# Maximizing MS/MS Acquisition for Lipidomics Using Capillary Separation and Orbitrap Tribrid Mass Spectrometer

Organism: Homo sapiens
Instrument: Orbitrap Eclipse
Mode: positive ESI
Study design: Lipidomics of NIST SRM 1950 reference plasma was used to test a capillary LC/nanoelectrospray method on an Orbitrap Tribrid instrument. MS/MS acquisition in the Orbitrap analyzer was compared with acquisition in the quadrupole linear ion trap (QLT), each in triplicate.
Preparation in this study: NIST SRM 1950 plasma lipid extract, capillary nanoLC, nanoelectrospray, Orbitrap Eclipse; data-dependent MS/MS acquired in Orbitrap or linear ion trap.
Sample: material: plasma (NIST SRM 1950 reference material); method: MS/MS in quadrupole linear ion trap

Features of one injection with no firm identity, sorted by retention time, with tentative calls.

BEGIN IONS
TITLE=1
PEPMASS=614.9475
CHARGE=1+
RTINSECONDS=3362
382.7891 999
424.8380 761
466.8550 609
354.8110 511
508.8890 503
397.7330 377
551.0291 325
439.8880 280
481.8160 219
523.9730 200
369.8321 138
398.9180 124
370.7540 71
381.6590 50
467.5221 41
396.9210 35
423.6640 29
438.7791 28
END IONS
Likely inorganic or metal-containing ion.

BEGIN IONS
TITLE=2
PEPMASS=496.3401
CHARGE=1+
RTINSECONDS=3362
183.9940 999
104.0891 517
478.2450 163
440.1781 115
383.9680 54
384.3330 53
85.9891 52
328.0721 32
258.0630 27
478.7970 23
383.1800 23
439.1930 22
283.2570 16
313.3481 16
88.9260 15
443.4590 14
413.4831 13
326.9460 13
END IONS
Tentative composition C24H51NO7P+.

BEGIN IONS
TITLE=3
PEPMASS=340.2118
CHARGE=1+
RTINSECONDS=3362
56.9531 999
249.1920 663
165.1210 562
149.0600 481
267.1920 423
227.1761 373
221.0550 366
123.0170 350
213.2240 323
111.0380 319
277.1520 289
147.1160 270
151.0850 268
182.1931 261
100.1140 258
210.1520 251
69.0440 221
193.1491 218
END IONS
Tentative composition C18H30NO5+.

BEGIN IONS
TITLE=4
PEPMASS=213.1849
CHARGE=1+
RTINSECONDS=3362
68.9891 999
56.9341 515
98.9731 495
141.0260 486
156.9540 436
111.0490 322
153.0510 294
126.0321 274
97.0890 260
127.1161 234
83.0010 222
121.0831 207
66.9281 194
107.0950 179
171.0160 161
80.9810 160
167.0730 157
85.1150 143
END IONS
Tentative composition C13H25O2+. Much of the strong signal is not assigned to this ion.

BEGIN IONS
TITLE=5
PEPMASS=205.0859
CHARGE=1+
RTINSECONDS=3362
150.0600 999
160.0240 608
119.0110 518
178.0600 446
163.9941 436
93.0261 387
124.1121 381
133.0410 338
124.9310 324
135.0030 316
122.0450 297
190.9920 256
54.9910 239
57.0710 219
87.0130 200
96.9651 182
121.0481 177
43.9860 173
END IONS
Tentative composition C12H13O3+. Much of the strong signal is not assigned to this ion.

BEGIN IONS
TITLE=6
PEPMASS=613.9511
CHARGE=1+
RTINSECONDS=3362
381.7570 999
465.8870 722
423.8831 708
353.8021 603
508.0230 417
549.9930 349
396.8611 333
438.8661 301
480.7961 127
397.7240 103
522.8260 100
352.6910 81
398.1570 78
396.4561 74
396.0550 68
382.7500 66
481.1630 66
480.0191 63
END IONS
Likely inorganic or metal-containing ion.

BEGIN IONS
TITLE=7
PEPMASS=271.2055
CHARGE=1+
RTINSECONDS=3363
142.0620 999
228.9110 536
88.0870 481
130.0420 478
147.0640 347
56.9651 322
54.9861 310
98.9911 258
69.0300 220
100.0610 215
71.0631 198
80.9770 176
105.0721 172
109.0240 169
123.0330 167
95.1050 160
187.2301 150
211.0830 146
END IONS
No formula scored well. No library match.

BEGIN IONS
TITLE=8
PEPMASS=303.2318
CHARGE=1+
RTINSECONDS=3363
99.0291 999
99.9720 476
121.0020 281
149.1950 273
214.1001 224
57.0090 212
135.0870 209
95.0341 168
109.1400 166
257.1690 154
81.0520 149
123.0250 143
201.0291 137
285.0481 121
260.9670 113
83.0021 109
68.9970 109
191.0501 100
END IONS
Tentative composition C20H31O2+. Much of the strong signal is not assigned to this ion.

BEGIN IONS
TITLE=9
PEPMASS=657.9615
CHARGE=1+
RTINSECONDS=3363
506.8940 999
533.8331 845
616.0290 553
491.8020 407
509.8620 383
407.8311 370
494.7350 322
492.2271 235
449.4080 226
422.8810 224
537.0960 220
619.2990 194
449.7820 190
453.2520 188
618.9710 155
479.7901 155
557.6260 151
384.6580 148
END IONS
Likely inorganic or metal-containing ion.

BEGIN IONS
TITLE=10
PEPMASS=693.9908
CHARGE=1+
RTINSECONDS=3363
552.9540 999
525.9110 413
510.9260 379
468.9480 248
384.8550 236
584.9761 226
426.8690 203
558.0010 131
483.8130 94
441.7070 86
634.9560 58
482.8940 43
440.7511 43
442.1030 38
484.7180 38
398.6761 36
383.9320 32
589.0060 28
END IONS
Likely inorganic or metal-containing ion.

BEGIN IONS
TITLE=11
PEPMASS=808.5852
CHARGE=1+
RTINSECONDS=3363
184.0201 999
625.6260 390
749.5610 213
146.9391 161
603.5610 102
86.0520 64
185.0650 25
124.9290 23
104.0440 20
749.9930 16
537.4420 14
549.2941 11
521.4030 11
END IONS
Tentative composition C44H84NNaO8P+. This ion alone may not settle the call.

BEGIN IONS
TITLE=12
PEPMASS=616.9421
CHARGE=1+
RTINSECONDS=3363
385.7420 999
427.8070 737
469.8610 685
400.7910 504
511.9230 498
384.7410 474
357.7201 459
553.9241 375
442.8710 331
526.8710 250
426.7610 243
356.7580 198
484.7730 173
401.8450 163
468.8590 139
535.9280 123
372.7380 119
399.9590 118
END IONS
Likely inorganic or metal-containing ion.

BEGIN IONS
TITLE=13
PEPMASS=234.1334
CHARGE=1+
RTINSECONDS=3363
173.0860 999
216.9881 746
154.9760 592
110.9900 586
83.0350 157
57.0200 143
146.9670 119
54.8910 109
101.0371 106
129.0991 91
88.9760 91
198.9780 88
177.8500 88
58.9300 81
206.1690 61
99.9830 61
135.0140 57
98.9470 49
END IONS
Tentative composition C10H20NO5+. A better scan would help confirm this. Much of the strong signal is not assigned to this ion.

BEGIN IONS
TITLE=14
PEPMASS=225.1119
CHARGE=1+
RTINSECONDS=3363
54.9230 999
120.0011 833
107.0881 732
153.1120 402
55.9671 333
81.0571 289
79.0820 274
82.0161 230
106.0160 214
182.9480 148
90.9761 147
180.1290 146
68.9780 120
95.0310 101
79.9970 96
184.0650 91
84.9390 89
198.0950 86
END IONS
The ion is C12H17O4+. A better scan would help confirm this. Much of the strong signal is not assigned to this ion.

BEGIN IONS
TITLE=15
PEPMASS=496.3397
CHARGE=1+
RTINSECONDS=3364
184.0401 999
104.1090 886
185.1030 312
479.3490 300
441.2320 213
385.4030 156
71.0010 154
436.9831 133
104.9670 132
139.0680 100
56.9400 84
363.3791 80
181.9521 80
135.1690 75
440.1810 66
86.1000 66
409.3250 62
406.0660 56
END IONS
Tentative composition C24H51NO7P+. Much of the strong signal is not assigned to this ion.

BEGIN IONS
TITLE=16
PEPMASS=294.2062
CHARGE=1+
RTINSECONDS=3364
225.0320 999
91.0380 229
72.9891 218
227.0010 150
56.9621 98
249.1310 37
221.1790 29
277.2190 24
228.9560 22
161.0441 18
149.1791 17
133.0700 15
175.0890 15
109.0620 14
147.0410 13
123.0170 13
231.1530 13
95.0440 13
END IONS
Tentative composition C17H28NO3+. Much of the strong signal is not assigned to this ion.

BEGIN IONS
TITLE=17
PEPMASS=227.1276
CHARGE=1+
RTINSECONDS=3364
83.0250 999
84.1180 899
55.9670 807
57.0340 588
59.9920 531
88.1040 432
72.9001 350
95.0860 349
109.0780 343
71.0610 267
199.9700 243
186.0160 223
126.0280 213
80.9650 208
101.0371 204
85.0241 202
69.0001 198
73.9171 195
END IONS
Tentative composition C12H19O4+. Much of the strong signal is not assigned to this ion.

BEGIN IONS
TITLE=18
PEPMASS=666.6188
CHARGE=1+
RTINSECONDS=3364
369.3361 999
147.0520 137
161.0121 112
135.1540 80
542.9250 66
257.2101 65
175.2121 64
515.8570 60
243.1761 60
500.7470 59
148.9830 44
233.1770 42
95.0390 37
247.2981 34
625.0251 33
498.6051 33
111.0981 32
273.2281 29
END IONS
The ion is C45H80NO2+. A better scan would help confirm this.

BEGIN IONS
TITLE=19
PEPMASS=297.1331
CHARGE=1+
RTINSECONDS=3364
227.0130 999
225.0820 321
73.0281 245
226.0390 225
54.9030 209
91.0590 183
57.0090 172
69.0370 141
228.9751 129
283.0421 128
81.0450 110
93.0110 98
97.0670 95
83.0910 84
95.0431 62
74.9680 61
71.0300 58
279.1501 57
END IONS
No formula scored well. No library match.

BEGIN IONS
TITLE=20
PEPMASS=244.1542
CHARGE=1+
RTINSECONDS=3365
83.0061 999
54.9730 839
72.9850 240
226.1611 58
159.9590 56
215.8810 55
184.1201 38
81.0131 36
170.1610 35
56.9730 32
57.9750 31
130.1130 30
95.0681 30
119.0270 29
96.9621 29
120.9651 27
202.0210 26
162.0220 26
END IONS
The ion is C12H22NO4+. A better scan would help confirm this. Much of the strong signal is not assigned to this ion.

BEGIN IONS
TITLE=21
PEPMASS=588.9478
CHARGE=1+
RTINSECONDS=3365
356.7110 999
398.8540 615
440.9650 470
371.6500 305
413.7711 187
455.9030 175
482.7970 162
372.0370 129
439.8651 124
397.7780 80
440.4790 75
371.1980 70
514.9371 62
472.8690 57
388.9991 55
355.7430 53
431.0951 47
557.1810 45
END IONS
Likely inorganic or metal-containing ion.

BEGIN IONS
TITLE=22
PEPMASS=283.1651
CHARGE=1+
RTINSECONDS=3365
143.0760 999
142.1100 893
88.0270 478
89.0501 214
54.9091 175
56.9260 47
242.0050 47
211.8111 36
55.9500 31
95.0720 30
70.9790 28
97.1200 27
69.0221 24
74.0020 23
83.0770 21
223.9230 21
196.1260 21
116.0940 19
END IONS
Tentative composition C14H23N2O4+. A better scan would help confirm this. Much of the strong signal is not assigned to this ion.

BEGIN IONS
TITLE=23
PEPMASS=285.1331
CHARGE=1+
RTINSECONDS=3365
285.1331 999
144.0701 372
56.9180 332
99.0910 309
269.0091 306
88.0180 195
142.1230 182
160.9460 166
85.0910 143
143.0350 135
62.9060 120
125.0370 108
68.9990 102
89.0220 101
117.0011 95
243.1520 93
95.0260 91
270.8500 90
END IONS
No formula scored well. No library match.

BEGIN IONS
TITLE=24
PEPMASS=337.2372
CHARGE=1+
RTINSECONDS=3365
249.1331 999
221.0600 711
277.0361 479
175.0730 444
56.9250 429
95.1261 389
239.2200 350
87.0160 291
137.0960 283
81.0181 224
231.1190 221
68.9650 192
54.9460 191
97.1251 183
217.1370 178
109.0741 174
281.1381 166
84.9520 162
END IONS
Tentative composition C20H33O4+. Much of the strong signal is not assigned to this ion.

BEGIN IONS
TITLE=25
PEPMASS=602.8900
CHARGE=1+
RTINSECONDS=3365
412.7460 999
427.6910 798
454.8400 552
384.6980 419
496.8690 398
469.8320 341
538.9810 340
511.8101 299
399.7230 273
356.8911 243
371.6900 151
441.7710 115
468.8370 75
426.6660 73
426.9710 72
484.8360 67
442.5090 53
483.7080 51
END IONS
Likely inorganic or metal-containing ion.
